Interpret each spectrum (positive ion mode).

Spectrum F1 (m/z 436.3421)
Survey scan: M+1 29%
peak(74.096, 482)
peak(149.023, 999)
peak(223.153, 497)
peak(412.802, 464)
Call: Ion formula probably C26H46NO4+. Retention 10.4 min. CE 30.
Peak assignments: m/z 149.023 C8H5O3+

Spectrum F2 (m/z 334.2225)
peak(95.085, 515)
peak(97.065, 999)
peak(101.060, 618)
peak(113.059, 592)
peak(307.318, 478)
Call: Ion formula probably C16H32NO6+. The spectrum may be mixed. Retention 10.4 min. CE 30.
Peak assignments: m/z 113.059 C6H9O2+; m/z 101.060 C5H9O2+; m/z 97.065 C6H9O+; m/z 95.085 C7H11+

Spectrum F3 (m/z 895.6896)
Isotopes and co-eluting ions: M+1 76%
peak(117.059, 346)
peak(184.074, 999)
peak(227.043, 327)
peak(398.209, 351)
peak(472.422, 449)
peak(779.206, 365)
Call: C51H96N2O8P+; most likely C51H92NO8P as [M+NH4]+. No structure assigned. Retention 10.4 min. CE 30.
Peak assignments: m/z 398.209 C20H33NO5P+; m/z 184.074 C5H15NO4P+

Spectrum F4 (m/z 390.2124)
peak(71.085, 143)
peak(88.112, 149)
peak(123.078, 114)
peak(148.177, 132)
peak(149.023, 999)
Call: By mass alone: 149.023 C8H5O3+, 88.112 C5H14N+, 71.085 C5H11+. Formula: undetermined. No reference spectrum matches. The spectrum may be mixed. Retention 10.4 min. CE 30.

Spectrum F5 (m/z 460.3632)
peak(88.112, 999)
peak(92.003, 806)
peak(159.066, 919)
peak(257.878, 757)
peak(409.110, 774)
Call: The ion is C25H50NO6+. This scan alone may not settle the call. Some main peaks are unassigned, so the spectrum may be mixed. The spectrum may be mixed. Retention 10.4 min. CE 30.

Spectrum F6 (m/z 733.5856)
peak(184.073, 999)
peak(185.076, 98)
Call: A weak lead: SM 35:1;O3, C40H81N2O7P, [M+H]+. The spectrum may be mixed. Retention 10.4 min. CE 30.
Peak assignments: m/z 184.073 C5H15NO4P+

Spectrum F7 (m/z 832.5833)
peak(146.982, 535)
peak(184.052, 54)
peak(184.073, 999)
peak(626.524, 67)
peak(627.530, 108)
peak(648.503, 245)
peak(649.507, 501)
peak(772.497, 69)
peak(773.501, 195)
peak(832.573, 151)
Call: The ion is C48H83NO8P+. This scan alone may not settle the call. Retention 10.4 min. CE 30.

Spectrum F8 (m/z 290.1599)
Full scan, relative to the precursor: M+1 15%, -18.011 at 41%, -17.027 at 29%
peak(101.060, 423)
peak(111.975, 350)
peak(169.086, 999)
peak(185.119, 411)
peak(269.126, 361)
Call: The ion is C13H24NO6+. This scan alone may not settle the call. Retention 10.4 min. CE 30.
Peak assignments: m/z 169.086 C9H13O3+ (loss of C4H11NO3); m/z 101.060 C5H9O2+ (loss of C8H15NO4)
Chance of each structure for C13H23NO6 [M+H]+: diethyl 2-[(2S)-4-methyl-1-nitropentan-2-yl]propanedioate, CCOC(=O)C(C(=O)OCC)C(CC(C)C)C[N+](=O)[O-], p=15%; other, p=85%

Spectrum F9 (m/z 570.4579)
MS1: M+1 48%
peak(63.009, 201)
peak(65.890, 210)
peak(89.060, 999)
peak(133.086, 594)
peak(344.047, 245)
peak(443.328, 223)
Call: C29H64NO9+; most likely C29H60O9 as [M+NH4]+. No structure assigned. This scan alone may not settle the call. Retention 10.4 min. CE 30.
Peak assignments: m/z 133.086 C6H13O3+; m/z 89.060 C4H9O2+
Chance of each structure for C29H60O9 [M+NH4]+: CCCCCCCCCCCCCOCCOCCOCCOCCOCCOCCOCCOCCO, p=29%; CC(C)CCCCCCCCCCOCCOCCOCCOCCOCCOCCOCCOCCO, p=4%; CCCCCCCCCCCCOCC(C)OCCOCCOCCOCCOCCOCCOCCO, p=3%; other, p=64%

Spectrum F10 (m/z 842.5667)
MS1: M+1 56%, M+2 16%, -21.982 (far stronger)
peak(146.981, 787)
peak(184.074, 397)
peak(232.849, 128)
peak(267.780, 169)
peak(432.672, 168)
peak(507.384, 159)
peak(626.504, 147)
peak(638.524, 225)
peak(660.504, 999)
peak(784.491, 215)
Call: C47H82NNaO8P+; most likely C47H82NO8P as [M+Na]+. No structure assigned. This scan alone may not settle the call. Retention 10.4 min. CE 30.
Peak assignments: m/z 638.524 C36H74NNaO4P+; m/z 507.384 C34H51O3+; m/z 146.981 C2H5NaO4P+

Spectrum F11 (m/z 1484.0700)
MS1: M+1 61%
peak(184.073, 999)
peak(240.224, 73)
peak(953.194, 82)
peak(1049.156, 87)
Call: A weak lead: PE 36:3, C41H76NO8P, [2M+H]+. Another ion of the same compound would help confirm this. Retention 10.4 min. CE 30.
Peak assignments: m/z 184.073 C5H15NO4P+

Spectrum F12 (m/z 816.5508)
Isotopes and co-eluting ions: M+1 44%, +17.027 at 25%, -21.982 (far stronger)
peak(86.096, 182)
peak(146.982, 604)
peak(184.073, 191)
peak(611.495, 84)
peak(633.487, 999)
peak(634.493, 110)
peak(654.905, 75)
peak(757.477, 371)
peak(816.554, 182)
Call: C45H80NNaO8P+; most likely C45H80NO8P as [M+Na]+. No structure assigned. Retention 10.4 min. CE 30.
Peak assignments: m/z 816.554 C45H80NNaO8P+ (precursor); m/z 757.477 C42H71NaO8P+ (loss of C3H9N); m/z 633.487 C42H65O4+ (loss of C3H15NNaO4P); m/z 146.982 C2H5NaO4P+; m/z 86.096 C5H12N+

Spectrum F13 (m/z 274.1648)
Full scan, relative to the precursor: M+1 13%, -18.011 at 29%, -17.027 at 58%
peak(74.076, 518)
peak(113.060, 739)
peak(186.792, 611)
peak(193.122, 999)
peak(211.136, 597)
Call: Ion formula probably C13H24NO5+. Retention 10.4 min. CE 30.
Peak assignments: m/z 193.122 C12H17O2+ (loss of CH7NO3); m/z 113.060 C6H9O2+ (loss of C7H15NO3)

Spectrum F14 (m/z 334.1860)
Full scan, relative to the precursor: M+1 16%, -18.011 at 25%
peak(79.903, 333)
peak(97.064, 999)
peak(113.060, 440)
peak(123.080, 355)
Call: The ion is C15H28NO7+. This scan alone may not settle the call. Retention 10.4 min. CE 30.
Peak assignments: m/z 123.080 C8H11O+; m/z 113.060 C6H9O2+; m/z 97.064 C6H9O+

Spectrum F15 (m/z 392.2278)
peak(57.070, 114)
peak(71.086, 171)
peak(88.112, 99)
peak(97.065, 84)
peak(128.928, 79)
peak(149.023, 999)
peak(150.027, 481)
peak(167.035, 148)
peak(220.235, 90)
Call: Ion formula probably C18H34NO8+. The call may need more than this one scan. The spectrum may be mixed. Retention 10.4 min. CE 30.
Peak assignments: m/z 167.035 C8H7O4+; m/z 149.023 C8H5O3+; m/z 97.065 C6H9O+; m/z 71.086 C5H11+; m/z 57.070 C4H9+

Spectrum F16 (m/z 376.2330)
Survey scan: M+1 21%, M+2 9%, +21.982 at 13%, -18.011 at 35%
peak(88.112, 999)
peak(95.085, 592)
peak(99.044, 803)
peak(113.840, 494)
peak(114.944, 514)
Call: Ion formula probably C18H34NO7+. Retention 10.4 min. CE 30.
Peak assignments: m/z 99.044 C5H7O2+; m/z 95.085 C7H11+; m/z 88.112 C5H14N+

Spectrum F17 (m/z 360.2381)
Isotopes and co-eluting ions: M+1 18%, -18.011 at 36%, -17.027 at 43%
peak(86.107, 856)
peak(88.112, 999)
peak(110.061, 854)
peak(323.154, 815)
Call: Ion formula probably C18H34NO6+. This scan alone may not settle the call. Retention 10.4 min. CE 30.

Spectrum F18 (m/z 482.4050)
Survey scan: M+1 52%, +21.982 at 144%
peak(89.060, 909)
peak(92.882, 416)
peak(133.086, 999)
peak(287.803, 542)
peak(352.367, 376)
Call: C25H56NO7+; most likely C25H52O7 as [M+NH4]+. No structure assigned. This scan alone may not settle the call. Retention 10.4 min. CE 30.
Chance of each structure for C25H52O7 [M+NH4]+: CCCCCCCCCCCCCOCCOCCOCCOCCOCCOCCO, p=34%; other, p=66%

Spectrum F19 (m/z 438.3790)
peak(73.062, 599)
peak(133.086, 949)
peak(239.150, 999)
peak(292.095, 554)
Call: Ion formula probably C23H52NO6+. This scan alone may not settle the call. The spectrum may be mixed. Retention 10.4 min. CE 30.

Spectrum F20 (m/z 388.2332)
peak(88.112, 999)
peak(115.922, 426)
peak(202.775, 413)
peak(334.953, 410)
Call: Ion formula probably C19H34NO7+. Another ion of the same compound would help confirm this. Some main peaks are unassigned, so the spectrum may be mixed. The spectrum may be mixed. Retention 10.4 min. CE 30.

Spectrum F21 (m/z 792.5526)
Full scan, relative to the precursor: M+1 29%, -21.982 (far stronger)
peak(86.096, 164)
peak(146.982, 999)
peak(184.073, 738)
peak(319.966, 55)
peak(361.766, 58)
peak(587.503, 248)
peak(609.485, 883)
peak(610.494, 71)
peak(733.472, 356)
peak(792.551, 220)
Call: Ion formula probably C43H80NNaO8P+. Retention 10.5 min. CE 30.
Peak assignments: m/z 792.551 C43H80NNaO8P+ (precursor); m/z 587.503 C38H67O4+; m/z 146.982 C2H5NaO4P+; m/z 86.096 C5H12N+

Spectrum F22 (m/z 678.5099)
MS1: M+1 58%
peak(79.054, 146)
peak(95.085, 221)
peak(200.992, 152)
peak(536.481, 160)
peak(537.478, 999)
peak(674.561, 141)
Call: Ion formula probably C43H68NO5+. This scan alone may not settle the call. Retention 10.5 min. CE 30.

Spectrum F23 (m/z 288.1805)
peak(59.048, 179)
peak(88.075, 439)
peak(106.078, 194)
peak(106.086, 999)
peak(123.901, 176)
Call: Ion formula probably C14H26NO5+. The spectrum may be mixed. Retention 10.5 min. CE 30.
Peak assignments: m/z 106.086 C4H12NO2+ (loss of C10H14O3); m/z 106.078 C8H10+•; m/z 88.075 C4H10NO+; m/z 59.048 C3H7O+

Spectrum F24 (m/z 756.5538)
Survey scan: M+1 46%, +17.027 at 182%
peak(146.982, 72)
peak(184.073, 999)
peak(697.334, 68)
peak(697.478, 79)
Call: Likely the lipid PC 34:3 (C42H78NO8P, [M+H]+). Retention 10.5 min. CE 30.
Peak assignments: m/z 697.478 C39H70O8P+ (loss of C3H9N); m/z 184.073 C5H15NO4P+

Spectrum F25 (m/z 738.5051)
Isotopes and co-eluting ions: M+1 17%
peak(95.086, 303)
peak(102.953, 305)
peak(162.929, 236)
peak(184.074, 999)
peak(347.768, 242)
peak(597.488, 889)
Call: Ion formula probably C41H73NO8P+. Likely class: Glycerophospholipids. Retention 10.5 min. CE 30.
Peak assignments: m/z 597.488 C39H65O4+ (loss of C2H8NO4P); m/z 184.074 C5H15NO4P+; m/z 95.086 C7H11+

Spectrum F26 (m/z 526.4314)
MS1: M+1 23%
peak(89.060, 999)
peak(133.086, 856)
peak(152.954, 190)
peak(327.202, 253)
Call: C27H60NO8+; most likely C27H56O8 as [M+NH4]+. No structure assigned. Likely class: Organooxygen compounds. Retention 10.5 min. CE 30.
Chance of each structure for C27H56O8 [M+NH4]+: CCCCCCCCCCCCCOCCOCCOCCOCCOCCOCCOCCO, p=30%; CC(C)CCCCCCCCCCOCCOCCOCCOCCOCCOCCOCCO, p=7%; CCCCCCCCCCCC(C)OCCOCCOCCOCCOCCOCCOCCO (in silico), p=4%; other, p=59%

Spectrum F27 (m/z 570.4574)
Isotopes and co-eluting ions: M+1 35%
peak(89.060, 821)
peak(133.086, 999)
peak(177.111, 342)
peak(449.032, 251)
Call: Ion formula probably C29H64NO9+. Retention 10.5 min. CE 30.
Peak assignments: m/z 133.086 C6H13O3+; m/z 89.060 C4H9O2+

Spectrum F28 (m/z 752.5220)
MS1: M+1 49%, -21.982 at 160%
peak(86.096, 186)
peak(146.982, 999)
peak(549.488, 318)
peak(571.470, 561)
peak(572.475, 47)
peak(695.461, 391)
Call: Ion formula probably C42H75NO8P+. This scan alone may not settle the call. Retention 10.5 min. CE 30.

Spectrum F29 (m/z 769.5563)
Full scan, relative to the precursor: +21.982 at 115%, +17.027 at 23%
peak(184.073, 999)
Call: Ion formula probably C43H79NO8P+. Retention 10.5 min. CE 30.

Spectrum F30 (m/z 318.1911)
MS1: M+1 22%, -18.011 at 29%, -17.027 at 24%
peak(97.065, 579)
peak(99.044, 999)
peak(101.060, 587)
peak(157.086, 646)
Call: Ion formula probably C15H28NO6+. Retention 10.5 min. CE 30.
Peak assignments: m/z 157.086 C8H13O3+ (loss of C7H15NO3); m/z 101.060 C5H9O2+; m/z 99.044 C5H7O2+; m/z 97.065 C6H9O+

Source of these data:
Organism: Caenorhabditis elegans
Mass spectrometer: Thermo Orbitrap ID-X Tribrid
Run details: method: positive mode lipidomics, C18; medium: NGM plates with OP50, 51 mM NaCl; genotype: osm-8(dr170) ptr-23(dr180) double mutant; material: whole worms (day 1 adults); time: day 1 adult; chromatography: Reversed phase; Thermo Accucore Vanquish C18+ UHPLC (100 x 2.1mm, 1.5um)
Title: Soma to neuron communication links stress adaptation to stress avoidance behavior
